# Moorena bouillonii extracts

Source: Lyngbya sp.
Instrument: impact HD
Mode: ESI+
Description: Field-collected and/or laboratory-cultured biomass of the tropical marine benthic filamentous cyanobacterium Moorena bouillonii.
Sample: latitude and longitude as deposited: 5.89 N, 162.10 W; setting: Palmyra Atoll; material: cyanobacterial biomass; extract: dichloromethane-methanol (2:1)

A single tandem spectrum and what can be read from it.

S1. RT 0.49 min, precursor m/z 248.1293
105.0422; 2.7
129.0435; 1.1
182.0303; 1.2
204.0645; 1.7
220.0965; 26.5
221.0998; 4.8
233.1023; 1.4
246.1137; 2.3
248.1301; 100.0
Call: Tentative formulas, best first: C14H18NO3+ (score 0.49, explains 42%). Precursor loses C2H4 to 220.0965.
